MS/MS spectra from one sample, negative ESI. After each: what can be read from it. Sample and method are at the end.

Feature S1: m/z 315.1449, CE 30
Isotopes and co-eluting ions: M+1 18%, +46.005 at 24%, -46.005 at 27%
59.0138 100 C2H3O2-
87.0088 23 C3H3O3-
95.0953 10
113.0615 13 C6H9O2-
163.0346 28
225.0088 17
297.2443 10
315.1448 50 C15H23O7- precursor
-> Tentative composition C15H23O7-. This scan alone may not settle the call. (p = 0.77). tR 73 s.

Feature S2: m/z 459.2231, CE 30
59.0138 97 C2H3O2-
61.9883 24
99.0456 19 C5H7O2-
110.1348 20
152.8484 20
237.1493 100 C14H21O3-
459.2298 44
-> Tentative composition C22H35O10-. This scan alone may not settle the call. (p = 0.86) The spectrum may be mixed. tR 73 s.

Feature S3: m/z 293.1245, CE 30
59.0138 100 C2H3O2-
108.9607 2
172.0601 3
193.1607 8
217.0731 6
230.8397 2
233.1034 84 C10H17O6- (loss of C2H4O2)
234.1052 3
249.1870 5
-> Tentative composition C12H21O8-. This ion alone may not settle the call. (p = 0.53) The spectrum may be mixed. tR 73 s.

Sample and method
Sample origin: Caenorhabditis elegans
MS platform: Thermo Orbitrap ID-X Tribrid
This injection: genotype: wild type; medium: NGM plates with OP50, 51 mM NaCl; method: negative mode lipidomics, C18; material: whole worms (day 1 adults); time: day 1 adult; chromatography: Reversed phase; Thermo Accucore Vanquish C18+ UHPLC (100 x 2.1mm, 1.5um)
Dataset: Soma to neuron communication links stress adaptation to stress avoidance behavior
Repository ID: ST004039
